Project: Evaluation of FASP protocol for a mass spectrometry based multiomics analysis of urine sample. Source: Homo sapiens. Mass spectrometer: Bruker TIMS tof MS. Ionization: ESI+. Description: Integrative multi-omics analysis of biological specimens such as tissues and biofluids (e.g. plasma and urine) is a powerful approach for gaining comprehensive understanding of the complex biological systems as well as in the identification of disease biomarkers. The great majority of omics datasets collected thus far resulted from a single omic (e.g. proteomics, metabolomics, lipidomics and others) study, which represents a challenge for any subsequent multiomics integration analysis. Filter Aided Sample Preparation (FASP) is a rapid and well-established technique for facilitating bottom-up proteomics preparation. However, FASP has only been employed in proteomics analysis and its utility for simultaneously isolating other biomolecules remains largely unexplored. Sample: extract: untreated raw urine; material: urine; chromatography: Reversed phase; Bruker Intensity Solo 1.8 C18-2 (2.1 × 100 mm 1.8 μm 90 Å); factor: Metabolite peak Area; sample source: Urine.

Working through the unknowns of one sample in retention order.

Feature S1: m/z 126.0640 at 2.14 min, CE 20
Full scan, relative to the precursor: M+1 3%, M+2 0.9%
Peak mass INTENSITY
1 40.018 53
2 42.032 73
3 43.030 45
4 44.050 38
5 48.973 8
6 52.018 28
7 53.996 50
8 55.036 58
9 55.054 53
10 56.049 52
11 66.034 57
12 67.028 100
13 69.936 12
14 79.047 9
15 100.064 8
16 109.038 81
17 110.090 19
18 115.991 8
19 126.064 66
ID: [M+H]+ of C5H7N3O; best candidate, uncertain: 3-Methyl-cytosine, CN1C(=N)C=CNC1=O. This scan alone may not settle the call. Confidence 0.50.
Peak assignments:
- m/z 126.064 C5H8N3O+ precursor
- m/z 109.038 C5H5N2O+ loss of NH3
- m/z 67.028 C3H3N2+ loss of C2H5NO
- m/z 66.034 C4H4N+ loss of CH4N2O
- m/z 56.049 C3H6N+ loss of C2H2N2O
- m/z 55.054 C4H7+ loss of CHN3O
- m/z 53.996 C2NO+ loss of C3H8N2
- m/z 52.018 C3H2N+ loss of C2H6N2O
- m/z 44.050 C2H6N+ loss of C3H2N2O
- m/z 42.032 C2H4N+ loss of C3H4N2O
- m/z 40.018 C2H2N+ loss of C3H6N2O
Ranked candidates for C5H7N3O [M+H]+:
- 3-Methyl-cytosine, CN1C(=N)C=CNC1=O: 0.50
- 2-methoxypyrimidin-4-amine, COc1nccc(N)n1: 0.10
- 5-methylcytosine, Cc1cnc(=O)[nH]c1N: 0.09
- other: 0.31

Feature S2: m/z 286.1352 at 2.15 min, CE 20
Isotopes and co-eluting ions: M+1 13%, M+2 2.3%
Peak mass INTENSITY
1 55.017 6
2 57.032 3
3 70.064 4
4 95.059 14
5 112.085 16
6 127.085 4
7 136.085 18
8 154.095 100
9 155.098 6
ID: Ion C12H20N3O5+, likely [M+H]+ of C12H19N3O5; structure open. Confidence 0.78.
Peak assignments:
- m/z 154.095 C7H12N3O+
- m/z 136.085 C7H10N3+
- m/z 112.085 C5H10N3+
- m/z 95.059 C5H7N2+
- m/z 55.017 C3H3O+
Ranked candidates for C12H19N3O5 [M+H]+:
- CC(=O)NCCc1cn(C2OC(CO)C(O)C2O)cn1 (in silico): 0.17
- other: 0.83

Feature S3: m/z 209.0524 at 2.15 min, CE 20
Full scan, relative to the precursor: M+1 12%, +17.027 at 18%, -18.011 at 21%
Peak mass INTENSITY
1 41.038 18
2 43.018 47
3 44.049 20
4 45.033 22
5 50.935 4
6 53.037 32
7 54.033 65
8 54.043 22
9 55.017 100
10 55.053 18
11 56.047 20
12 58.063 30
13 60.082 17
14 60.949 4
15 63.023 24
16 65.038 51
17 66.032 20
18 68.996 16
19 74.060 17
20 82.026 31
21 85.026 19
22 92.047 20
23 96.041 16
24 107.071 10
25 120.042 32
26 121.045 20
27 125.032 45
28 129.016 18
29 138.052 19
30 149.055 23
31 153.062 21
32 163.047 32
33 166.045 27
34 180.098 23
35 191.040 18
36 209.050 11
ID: Tentative composition C9H9N2O4+. This scan alone may not settle the call. Confidence 0.84.
Peak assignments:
- m/z 120.042 C7H6NO+ loss of C2H3NO3
- m/z 85.026 C4H5O2+
- m/z 68.996 C3HO2+
- m/z 66.032 C4H4N+
- m/z 65.038 C5H5+
- m/z 63.023 C5H3+
- m/z 56.047 C3H6N+
- m/z 55.017 C3H3O+
- m/z 54.033 C3H4N+
- m/z 53.037 C4H5+
- m/z 45.033 C2H5O+
- m/z 43.018 C2H3O+
- m/z 41.038 C3H5+

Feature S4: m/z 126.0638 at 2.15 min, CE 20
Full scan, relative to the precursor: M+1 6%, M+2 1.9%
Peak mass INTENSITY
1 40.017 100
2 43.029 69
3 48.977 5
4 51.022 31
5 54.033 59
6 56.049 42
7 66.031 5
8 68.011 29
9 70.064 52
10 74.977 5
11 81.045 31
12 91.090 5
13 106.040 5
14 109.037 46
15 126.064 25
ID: Ion C5H8N3O+, likely [M+H]+ of C5H7N3O; structure open. This scan alone may not settle the call. Confidence 0.73.
Peak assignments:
- m/z 126.064 C5H8N3O+ precursor
- m/z 81.045 C4H5N2+ loss of CH3NO
- m/z 70.064 C4H8N+ loss of CN2O
- m/z 56.049 C3H6N+ loss of C2H2N2O
- m/z 54.033 C3H4N+ loss of C2H4N2O
- m/z 51.022 C4H3+ loss of CH5N3O
- m/z 40.017 C2H2N+ loss of C3H6N2O
Ranked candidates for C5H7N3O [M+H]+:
- 5-methylcytosine, Cc1cnc(=O)[nH]c1N: 0.07
- 1-Methylcytosine, Cn1ccc(N)nc1=O: 0.04
- 2-methoxypyrimidin-4-amine, COc1nccc(N)n1: 0.04
- other: 0.85

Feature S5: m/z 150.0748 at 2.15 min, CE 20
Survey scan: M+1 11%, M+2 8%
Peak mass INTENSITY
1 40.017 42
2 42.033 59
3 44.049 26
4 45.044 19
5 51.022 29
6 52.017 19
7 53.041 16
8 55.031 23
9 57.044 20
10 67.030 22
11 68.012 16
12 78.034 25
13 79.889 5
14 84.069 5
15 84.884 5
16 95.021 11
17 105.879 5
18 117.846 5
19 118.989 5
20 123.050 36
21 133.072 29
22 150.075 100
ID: Tentative composition C6H8N5+. This scan alone may not settle the call. Confidence 0.70.
Peak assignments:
- m/z 150.075 C6H8N5+ precursor
- m/z 67.030 C3H3N2+ loss of C3H5N3
- m/z 57.044 C2H5N2+ loss of C4H3N3
- m/z 52.017 C3H2N+ loss of C3H6N4
- m/z 44.049 C2H6N+
- m/z 42.033 C2H4N+
- m/z 40.017 C2H2N+
Ranked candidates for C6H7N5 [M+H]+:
- 3-methyladenine, Cn1cnc(N)c2ncnc1-2: 0.21
- other: 0.79

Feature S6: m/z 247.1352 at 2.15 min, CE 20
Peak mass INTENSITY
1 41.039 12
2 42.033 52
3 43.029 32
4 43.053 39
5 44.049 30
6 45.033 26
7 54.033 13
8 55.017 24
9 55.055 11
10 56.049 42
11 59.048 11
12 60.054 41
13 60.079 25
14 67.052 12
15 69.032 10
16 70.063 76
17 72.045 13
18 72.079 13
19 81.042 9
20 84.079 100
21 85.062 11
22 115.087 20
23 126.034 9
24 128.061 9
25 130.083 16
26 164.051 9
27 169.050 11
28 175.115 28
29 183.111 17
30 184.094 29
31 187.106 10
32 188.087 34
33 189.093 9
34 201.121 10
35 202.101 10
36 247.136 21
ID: By mass alone: 60.079 C3H10N+, 59.048 C3H7O+, 55.055 C4H7+, 55.017 C3H3O+, 45.033 C2H5O+, 44.049 C2H6N+, 43.053 C3H7+, 42.033 C2H4N+, 41.039 C3H5+.

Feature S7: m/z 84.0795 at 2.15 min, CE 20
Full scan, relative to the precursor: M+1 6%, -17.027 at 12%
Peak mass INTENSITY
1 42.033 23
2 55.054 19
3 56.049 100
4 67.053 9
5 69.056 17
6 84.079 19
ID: Ion C5H10N+, likely [M+H]+ of C5H9N; structure open. Confidence 0.86.
Peak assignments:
- m/z 84.079 C5H10N+ precursor
- m/z 67.053 C5H7+ loss of NH3
- m/z 56.049 C3H6N+ loss of C2H4
- m/z 55.054 C4H7+ loss of CH3N
- m/z 42.033 C2H4N+ loss of C3H6
Ranked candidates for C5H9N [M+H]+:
- Pentanenitrile, CCCCC#N: 0.09
- 2-ethyl-3-methyl-2H-azirine, CCC1N=C1C: 0.05
- 2-Methylbutyronitrile, CCC(C)C#N: 0.05
- other: 0.81

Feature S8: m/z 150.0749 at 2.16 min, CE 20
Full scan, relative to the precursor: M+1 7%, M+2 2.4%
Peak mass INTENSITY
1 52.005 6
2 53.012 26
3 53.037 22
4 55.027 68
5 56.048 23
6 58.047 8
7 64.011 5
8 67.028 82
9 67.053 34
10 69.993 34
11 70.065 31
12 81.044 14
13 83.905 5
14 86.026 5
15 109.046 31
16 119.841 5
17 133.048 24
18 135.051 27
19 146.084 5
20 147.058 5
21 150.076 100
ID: Tentative composition C6H8N5+. This scan alone may not settle the call.

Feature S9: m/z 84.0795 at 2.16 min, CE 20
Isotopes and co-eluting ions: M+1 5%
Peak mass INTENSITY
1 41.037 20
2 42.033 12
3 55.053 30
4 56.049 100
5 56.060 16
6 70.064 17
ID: Ion C5H10N+, likely [M+H]+ of C5H9N; structure open. Confidence 0.83.
Peak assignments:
- m/z 70.064 C4H8N+ loss of CH2
- m/z 56.049 C3H6N+ loss of C2H4
- m/z 55.053 C4H7+ loss of CH3N
- m/z 42.033 C2H4N+ loss of C3H6
- m/z 41.037 C3H5+ loss of C2H5N
Ranked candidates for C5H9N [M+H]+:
- Pentanenitrile, CCCCC#N: 0.09
- 2-ethyl-3-methyl-2H-azirine, CCC1N=C1C: 0.05
- 2-Methylbutyronitrile, CCC(C)C#N: 0.05
- other: 0.81

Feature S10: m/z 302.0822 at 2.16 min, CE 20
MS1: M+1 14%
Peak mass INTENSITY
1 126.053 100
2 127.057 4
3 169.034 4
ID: Tentative composition C12H16NO8+. Confidence 0.82.
Peak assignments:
- m/z 126.053 C6H8NO2+

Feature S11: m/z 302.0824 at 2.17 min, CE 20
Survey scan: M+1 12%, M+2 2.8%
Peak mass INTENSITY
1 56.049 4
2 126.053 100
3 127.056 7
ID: Tentative composition C12H16NO8+. Confidence 0.82.
Peak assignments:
- m/z 126.053 C6H8NO2+

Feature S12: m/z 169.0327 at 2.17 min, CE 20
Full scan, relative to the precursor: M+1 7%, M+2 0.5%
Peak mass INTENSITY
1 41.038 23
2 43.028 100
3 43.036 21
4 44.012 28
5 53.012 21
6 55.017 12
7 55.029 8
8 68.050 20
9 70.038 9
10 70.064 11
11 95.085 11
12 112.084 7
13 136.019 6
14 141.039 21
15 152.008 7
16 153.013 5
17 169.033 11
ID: [M+H]+ of C5H4N4O3, probably Uric acid, O=c1[nH]c(=O)c2[nH]c(O)nc2[nH]1. Likely class: Imidazopyrimidines. This scan alone may not settle the call. Confidence 0.81.
Peak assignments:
- m/z 169.033 C5H5N4O3+ precursor
- m/z 141.039 C4H5N4O2+ loss of CO
- m/z 55.029 C2H3N2+
- m/z 55.017 C3H3O+
- m/z 53.012 C2HN2+
- m/z 44.012 CH2NO+
- m/z 41.038 C3H5+
Ranked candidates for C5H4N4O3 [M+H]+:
- Uric acid, O=c1[nH]c(=O)c2[nH]c(O)nc2[nH]1: 0.81
- other: 0.19

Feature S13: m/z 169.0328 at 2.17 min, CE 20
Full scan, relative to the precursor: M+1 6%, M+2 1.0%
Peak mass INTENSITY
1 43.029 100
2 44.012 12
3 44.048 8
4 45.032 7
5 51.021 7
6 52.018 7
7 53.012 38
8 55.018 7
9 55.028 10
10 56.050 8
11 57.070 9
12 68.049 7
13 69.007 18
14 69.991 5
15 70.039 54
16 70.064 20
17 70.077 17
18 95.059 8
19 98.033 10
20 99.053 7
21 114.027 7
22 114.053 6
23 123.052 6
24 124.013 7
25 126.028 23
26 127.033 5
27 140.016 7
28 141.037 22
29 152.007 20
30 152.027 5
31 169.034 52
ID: [M+H]+ of C5H4N4O3, probably Uric acid, O=c1[nH]c(=O)c2[nH]c(O)nc2[nH]1. This scan alone may not settle the call. Confidence 0.73.
Peak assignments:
- m/z 169.034 C5H5N4O3+ precursor
- m/z 126.028 C4H4N3O2+ loss of HNCO
- m/z 124.013 C4H2N3O2+ loss of CH3NO
- m/z 98.033 C3H4N3O+ loss of C2HNO2
- m/z 69.991 C2NO2+ loss of C3H5N3O
- m/z 69.007 C2HN2O+
- m/z 55.028 C2H3N2+
- m/z 53.012 C2HN2+
- m/z 52.018 C3H2N+
- m/z 44.012 CH2NO+
Ranked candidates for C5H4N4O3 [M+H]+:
- Uric acid, O=c1[nH]c(=O)c2[nH]c(O)nc2[nH]1: 0.73
- 2,4-dihydro-1H-pyrazolo[4,3-d]pyrimidine-3,5,7-trione, O=c1[nH]c(=O)c2[nH][nH]c(=O)c2[nH]1: 0.05
- other: 0.22

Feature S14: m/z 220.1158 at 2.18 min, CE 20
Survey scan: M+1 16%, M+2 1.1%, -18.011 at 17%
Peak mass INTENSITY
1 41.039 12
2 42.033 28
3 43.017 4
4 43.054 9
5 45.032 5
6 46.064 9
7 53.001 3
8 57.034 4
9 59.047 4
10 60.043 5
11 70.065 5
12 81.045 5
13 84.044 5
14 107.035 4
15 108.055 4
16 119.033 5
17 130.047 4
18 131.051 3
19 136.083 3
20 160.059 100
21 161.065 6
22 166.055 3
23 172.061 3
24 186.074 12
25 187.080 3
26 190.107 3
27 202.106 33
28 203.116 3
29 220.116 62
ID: [M+H]+ of C10H13N5O; a weak lead is Zeatin, CC(=CCNc1nc[nH]c2ncnc1-2)CO or something close to it. Likely class: Imidazopyrimidines. Confidence 0.51.
Peak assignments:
- m/z 220.116 C10H14N5O+ precursor
- m/z 202.106 C10H12N5+ loss of H2O
- m/z 160.059 C7H6N5+ loss of C3H8O
- m/z 119.033 C5H3N4+
- m/z 108.055 C5H6N3+
- m/z 107.035 C4H3N4+
- m/z 84.044 C4H6NO+
- m/z 81.045 C4H5N2+
- m/z 70.065 C4H8N+
- m/z 46.064 C2H8N+
- m/z 43.054 C3H7+
- m/z 42.033 C2H4N+
- m/z 41.039 C3H5+
Ranked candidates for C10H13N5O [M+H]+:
- Zeatin, CC(=CCNc1nc[nH]c2ncnc1-2)CO: 0.44
- 1-(6-amino-7H-purin-2-yl)-3-methylbut-2-en-1-ol, CC(C)=CC(O)c1nc(N)c2[nH]cnc2n1: 0.10
- C=C(C)C(O)CNc1ncnc2nc[nH]c12 (in silico): 0.04
- CC(C)C1Nc2c3ncnc-3ncn2C1O (in silico): 0.03
- other: 0.39

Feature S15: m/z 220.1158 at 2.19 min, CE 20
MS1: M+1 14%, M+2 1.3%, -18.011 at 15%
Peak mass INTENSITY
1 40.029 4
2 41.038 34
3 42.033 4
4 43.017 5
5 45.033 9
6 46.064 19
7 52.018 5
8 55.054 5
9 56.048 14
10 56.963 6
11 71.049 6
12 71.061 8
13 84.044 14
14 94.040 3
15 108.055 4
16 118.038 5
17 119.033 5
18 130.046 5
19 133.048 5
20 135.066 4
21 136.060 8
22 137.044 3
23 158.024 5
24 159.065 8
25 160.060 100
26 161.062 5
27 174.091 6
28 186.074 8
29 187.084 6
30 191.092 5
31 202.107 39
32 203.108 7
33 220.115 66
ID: Losses from the precursor: H2O to 202.107. By mass alone: 84.044 C4H6NO+, 71.061 C3H7N2+, 56.048 C3H6N+, 46.064 C2H8N+, 45.033 C2H5O+, 41.038 C3H5+.
